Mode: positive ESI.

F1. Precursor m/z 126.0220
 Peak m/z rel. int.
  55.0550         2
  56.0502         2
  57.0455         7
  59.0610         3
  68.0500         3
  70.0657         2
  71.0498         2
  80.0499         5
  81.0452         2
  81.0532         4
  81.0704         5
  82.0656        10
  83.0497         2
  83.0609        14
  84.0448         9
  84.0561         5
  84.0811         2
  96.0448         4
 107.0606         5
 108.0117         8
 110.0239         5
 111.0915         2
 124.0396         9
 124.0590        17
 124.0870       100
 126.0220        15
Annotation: The ion is C2H8NO3S+. Much of the strong signal is not assigned to this ion. Elutes at 3.2 min.

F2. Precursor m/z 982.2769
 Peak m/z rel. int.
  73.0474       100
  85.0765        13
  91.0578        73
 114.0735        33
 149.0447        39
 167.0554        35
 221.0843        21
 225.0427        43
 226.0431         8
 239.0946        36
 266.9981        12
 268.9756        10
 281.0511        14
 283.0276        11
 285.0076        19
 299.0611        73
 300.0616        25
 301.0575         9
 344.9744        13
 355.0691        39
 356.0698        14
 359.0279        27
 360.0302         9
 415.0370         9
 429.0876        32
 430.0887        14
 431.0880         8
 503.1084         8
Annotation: Fragments with one fitting formula: 85.0765 C4H9N2+. Elutes at 5.0 min.

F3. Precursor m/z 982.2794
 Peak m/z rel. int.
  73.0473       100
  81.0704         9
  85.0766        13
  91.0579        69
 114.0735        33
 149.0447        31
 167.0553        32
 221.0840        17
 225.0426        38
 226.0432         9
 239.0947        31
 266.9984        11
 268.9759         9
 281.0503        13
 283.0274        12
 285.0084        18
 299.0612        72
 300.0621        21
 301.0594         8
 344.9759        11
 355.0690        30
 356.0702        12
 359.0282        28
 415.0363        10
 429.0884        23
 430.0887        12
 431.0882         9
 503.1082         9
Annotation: Fragments with one fitting formula: 85.0766 C4H9N2+, 81.0704 C6H9+. Elutes at 5.4 min.

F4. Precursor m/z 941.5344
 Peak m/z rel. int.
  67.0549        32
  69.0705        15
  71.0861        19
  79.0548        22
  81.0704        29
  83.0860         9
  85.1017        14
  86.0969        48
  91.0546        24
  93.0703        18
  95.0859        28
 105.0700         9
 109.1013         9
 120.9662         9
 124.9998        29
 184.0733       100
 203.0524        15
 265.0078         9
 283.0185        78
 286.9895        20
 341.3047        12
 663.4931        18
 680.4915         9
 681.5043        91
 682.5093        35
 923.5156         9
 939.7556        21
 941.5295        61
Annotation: Fragments with one fitting formula: 109.1013 C8H13+, 105.0700 C8H9+, 95.0859 C7H11+, 93.0703 C7H9+, 91.0546 C7H7+, 86.0969 C5H12N+, 85.1017 C6H13+, 83.0860 C6H11+, 81.0704 C6H9+, 79.0548 C6H7+, 71.0861 C5H11+, 69.0705 C5H9+, 67.0549 C5H7+. Often a marker: 91.0546 (benzyl or tropylium); isomers are possible. Elutes at 5.6 min.

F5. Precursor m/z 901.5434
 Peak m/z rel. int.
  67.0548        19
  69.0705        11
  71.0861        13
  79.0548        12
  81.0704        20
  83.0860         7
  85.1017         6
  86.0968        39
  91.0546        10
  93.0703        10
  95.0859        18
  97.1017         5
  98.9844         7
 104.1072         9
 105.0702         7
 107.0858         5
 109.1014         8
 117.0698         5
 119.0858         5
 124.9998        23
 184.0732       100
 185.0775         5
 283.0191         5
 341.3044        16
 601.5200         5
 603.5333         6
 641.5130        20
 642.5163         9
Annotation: Fragments with one fitting formula: 117.0698 C9H9+, 109.1014 C8H13+, 107.0858 C8H11+, 105.0702 C8H9+, 104.1072 C5H14NO+, 95.0859 C7H11+, 93.0703 C7H9+, 91.0546 C7H7+, 86.0968 C5H12N+, 85.1017 C6H13+, 83.0860 C6H11+, 81.0704 C6H9+, 79.0548 C6H7+, 71.0861 C5H11+, 69.0705 C5H9+, 67.0548 C5H7+. Elutes at 5.7 min.

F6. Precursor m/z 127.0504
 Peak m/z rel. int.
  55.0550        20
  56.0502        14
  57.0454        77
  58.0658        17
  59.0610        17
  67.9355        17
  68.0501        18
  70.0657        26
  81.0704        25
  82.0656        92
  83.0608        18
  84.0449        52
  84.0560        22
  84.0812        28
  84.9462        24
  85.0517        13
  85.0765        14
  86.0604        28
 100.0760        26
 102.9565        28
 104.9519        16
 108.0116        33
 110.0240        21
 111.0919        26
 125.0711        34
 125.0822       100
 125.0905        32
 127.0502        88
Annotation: C5H7N2O2+; most likely C5H6N2O2 as [M+H]+. No structure assigned. Elutes at 5.7 min.

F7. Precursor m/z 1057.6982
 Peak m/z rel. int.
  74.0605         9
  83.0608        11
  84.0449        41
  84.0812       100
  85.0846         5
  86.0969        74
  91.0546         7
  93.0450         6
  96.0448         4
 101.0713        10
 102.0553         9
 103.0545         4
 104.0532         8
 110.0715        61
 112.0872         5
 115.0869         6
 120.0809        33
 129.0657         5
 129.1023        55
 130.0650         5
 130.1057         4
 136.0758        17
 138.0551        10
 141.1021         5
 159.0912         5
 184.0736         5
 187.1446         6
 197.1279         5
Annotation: Fragments with one fitting formula: 138.0551 C7H8NO2+, 120.0809 C8H10N+, 115.0869 C5H11N2O+, 112.0872 C5H10N3+, 110.0715 C5H8N3+, 102.0553 C4H8NO2+, 101.0713 C4H9N2O+, 93.0450 C5H5N2+, 91.0546 C7H7+, 86.0969 C5H12N+, 84.0812 C5H10N+, 84.0449 C4H6NO+, 83.0608 C4H7N2+, 74.0605 C3H8NO+. Often a marker: 120.0809 (phenylalanine immonium), 110.0715 (histidine immonium), 84.0812 (lysine or pipecolate immonium); isomers are possible. Elutes at 5.9 min.

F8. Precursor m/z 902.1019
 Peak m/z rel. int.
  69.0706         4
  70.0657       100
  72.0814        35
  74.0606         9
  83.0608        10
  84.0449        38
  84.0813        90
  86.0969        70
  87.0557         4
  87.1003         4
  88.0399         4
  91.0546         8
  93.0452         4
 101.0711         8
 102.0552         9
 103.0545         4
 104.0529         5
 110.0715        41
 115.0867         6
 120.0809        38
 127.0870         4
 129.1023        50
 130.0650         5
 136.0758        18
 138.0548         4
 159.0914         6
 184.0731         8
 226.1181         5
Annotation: Fragments with one fitting formula: 159.0914 C10H11N2+, 120.0809 C8H10N+, 115.0867 C5H11N2O+, 110.0715 C5H8N3+, 102.0552 C4H8NO2+, 101.0711 C4H9N2O+, 91.0546 C7H7+, 86.0969 C5H12N+, 84.0813 C5H10N+, 84.0449 C4H6NO+, 83.0608 C4H7N2+, 74.0606 C3H8NO+, 72.0814 C4H10N+, 70.0657 C4H8N+. Often a marker: 120.0809 (phenylalanine immonium), 110.0715 (histidine immonium), 84.0813 (lysine or pipecolate immonium); isomers are possible. Elutes at 5.9 min.

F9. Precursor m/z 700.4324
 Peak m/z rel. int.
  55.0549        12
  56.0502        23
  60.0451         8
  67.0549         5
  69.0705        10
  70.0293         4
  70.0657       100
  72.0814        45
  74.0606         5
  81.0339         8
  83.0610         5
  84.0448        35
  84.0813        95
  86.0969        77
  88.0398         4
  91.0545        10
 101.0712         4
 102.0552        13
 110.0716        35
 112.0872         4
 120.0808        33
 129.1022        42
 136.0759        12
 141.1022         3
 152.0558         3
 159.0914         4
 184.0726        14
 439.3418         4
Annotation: Fragments with one fitting formula: 136.0759 C8H10NO+, 120.0808 C8H10N+, 110.0716 C5H8N3+, 102.0552 C4H8NO2+, 91.0545 C7H7+, 86.0969 C5H12N+, 84.0813 C5H10N+, 84.0448 C4H6NO+, 81.0339 C5H5O+, 72.0814 C4H10N+, 70.0657 C4H8N+, 69.0705 C5H9+, 60.0451 C2H6NO+, 56.0502 C3H6N+, 55.0549 C4H7+. Often a marker: 120.0808 (phenylalanine immonium), 110.0716 (histidine immonium), 84.0813 (lysine or pipecolate immonium); isomers are possible. Elutes at 6.0 min.

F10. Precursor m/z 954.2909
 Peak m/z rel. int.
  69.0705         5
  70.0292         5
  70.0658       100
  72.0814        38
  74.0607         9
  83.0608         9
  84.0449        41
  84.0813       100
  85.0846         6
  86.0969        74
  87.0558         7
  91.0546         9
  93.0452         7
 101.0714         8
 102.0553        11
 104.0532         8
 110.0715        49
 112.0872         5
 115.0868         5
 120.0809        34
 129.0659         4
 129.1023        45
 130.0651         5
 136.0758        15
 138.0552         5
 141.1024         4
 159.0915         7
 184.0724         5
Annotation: Fragments with one fitting formula: 159.0915 C10H11N2+, 120.0809 C8H10N+, 112.0872 C5H10N3+, 110.0715 C5H8N3+, 102.0553 C4H8NO2+, 101.0714 C4H9N2O+, 93.0452 C5H5N2+, 91.0546 C7H7+, 87.0558 C3H7N2O+, 86.0969 C5H12N+, 84.0813 C5H10N+, 84.0449 C4H6NO+, 83.0608 C4H7N2+, 74.0607 C3H8NO+, 72.0814 C4H10N+, 70.0658 C4H8N+, 69.0705 C5H9+. Often a marker: 120.0809 (phenylalanine immonium), 110.0715 (histidine immonium), 84.0813 (lysine or pipecolate immonium); isomers are possible. Elutes at 6.0 min.

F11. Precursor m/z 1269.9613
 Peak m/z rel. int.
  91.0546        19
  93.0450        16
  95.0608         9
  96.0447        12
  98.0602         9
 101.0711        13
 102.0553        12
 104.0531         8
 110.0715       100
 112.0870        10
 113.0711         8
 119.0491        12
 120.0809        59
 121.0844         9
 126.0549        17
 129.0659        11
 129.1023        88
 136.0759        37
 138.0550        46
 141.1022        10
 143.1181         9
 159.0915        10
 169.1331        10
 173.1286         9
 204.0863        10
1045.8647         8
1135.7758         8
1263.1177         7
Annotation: Fragments with one fitting formula: 159.0915 C10H11N2+, 143.1181 C7H15N2O+, 136.0759 C8H10NO+, 129.0659 C5H9N2O2+, 120.0809 C8H10N+, 113.0711 C5H9N2O+, 112.0870 C5H10N3+, 110.0715 C5H8N3+, 102.0553 C4H8NO2+, 101.0711 C4H9N2O+, 98.0602 C5H8NO+, 96.0447 C5H6NO+, 95.0608 C5H7N2+, 93.0450 C5H5N2+, 91.0546 C7H7+. Often a marker: 136.0759 (tyrosine immonium), 120.0809 (phenylalanine immonium), 110.0715 (histidine immonium); isomers are possible. Elutes at 6.0 min.

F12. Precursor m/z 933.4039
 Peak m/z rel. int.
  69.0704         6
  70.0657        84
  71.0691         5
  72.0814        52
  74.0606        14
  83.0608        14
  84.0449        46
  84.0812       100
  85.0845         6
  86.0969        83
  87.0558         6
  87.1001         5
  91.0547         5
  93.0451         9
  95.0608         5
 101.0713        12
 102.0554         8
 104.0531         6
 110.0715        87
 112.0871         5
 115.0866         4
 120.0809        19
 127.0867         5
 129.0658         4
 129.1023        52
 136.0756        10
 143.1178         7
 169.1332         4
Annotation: Fragments with one fitting formula: 120.0809 C8H10N+, 110.0715 C5H8N3+, 102.0554 C4H8NO2+, 101.0713 C4H9N2O+, 95.0608 C5H7N2+, 93.0451 C5H5N2+, 87.0558 C3H7N2O+, 86.0969 C5H12N+, 84.0812 C5H10N+, 84.0449 C4H6NO+, 83.0608 C4H7N2+, 74.0606 C3H8NO+, 72.0814 C4H10N+, 70.0657 C4H8N+, 69.0704 C5H9+. Often a marker: 120.0809 (phenylalanine immonium), 110.0715 (histidine immonium), 86.0969 (leucine or isoleucine immonium); isomers are possible. Elutes at 6.0 min.

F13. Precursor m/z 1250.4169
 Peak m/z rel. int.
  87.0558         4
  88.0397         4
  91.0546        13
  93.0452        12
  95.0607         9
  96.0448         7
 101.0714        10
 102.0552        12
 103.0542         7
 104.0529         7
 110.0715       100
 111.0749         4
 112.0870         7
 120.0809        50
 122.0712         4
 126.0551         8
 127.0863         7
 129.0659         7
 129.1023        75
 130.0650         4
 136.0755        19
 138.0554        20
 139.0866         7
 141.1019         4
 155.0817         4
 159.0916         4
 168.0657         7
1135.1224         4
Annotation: Fragments with one fitting formula: 138.0554 C7H8NO2+, 129.0659 C5H9N2O2+, 126.0551 C6H8NO2+, 120.0809 C8H10N+, 112.0870 C5H10N3+, 110.0715 C5H8N3+, 103.0542 C8H7+, 102.0552 C4H8NO2+, 101.0714 C4H9N2O+, 96.0448 C5H6NO+, 95.0607 C5H7N2+, 93.0452 C5H5N2+, 91.0546 C7H7+. Often a marker: 120.0809 (phenylalanine immonium), 110.0715 (histidine immonium); isomers are possible. Elutes at 6.1 min.

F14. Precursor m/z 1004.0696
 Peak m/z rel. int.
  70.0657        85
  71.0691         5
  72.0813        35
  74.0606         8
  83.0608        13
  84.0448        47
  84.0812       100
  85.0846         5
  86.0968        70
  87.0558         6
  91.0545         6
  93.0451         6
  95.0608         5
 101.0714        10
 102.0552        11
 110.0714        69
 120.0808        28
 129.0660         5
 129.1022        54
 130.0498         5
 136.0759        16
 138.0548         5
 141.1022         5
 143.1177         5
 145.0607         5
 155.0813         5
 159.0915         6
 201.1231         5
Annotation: Fragments with one fitting formula: 159.0915 C10H11N2+, 136.0759 C8H10NO+, 130.0498 C5H8NO3+, 129.0660 C5H9N2O2+, 120.0808 C8H10N+, 110.0714 C5H8N3+, 102.0552 C4H8NO2+, 101.0714 C4H9N2O+, 95.0608 C5H7N2+, 93.0451 C5H5N2+, 91.0545 C7H7+, 87.0558 C3H7N2O+, 86.0968 C5H12N+, 84.0812 C5H10N+, 84.0448 C4H6NO+, 83.0608 C4H7N2+, 74.0606 C3H8NO+, 72.0813 C4H10N+, 70.0657 C4H8N+. Often a marker: 136.0759 (tyrosine immonium), 120.0808 (phenylalanine immonium), 110.0714 (histidine immonium); isomers are possible. Elutes at 6.1 min.

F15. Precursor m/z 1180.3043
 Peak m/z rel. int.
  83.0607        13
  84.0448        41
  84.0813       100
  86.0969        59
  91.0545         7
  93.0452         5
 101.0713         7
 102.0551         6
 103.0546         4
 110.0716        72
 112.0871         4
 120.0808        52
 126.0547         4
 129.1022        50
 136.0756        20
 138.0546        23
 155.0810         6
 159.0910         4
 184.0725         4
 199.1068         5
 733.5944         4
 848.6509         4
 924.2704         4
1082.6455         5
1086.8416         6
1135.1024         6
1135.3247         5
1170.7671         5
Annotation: Fragments with one fitting formula: 120.0808 C8H10N+, 110.0716 C5H8N3+, 102.0551 C4H8NO2+, 101.0713 C4H9N2O+, 91.0545 C7H7+, 86.0969 C5H12N+, 84.0813 C5H10N+, 84.0448 C4H6NO+, 83.0607 C4H7N2+. Often a marker: 120.0808 (phenylalanine immonium), 110.0716 (histidine immonium), 84.0813 (lysine or pipecolate immonium); isomers are possible. Elutes at 6.2 min.

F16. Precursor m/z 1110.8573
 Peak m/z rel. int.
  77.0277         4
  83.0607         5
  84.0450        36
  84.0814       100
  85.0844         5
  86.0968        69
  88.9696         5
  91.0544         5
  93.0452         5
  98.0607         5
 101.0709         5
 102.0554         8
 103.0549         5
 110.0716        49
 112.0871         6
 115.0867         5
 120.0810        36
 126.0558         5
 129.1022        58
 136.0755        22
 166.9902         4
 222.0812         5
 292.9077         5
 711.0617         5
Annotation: Fragments with one fitting formula: 126.0558 C6H8NO2+, 120.0810 C8H10N+, 115.0867 C5H11N2O+, 112.0871 C5H10N3+, 110.0716 C5H8N3+, 103.0549 C8H7+, 102.0554 C4H8NO2+, 101.0709 C4H9N2O+, 93.0452 C5H5N2+, 91.0544 C7H7+, 86.0968 C5H12N+, 84.0814 C5H10N+, 84.0450 C4H6NO+, 83.0607 C4H7N2+. Often a marker: 120.0810 (phenylalanine immonium), 110.0716 (histidine immonium), 86.0968 (leucine or isoleucine immonium); isomers are possible. Elutes at 6.2 min.

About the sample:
Instrument: Q Exactive
Study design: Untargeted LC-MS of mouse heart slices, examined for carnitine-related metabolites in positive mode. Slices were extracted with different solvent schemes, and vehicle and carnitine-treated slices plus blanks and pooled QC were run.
Run type: blank
Method: C8 column, positive mode, Q Exactive
Title: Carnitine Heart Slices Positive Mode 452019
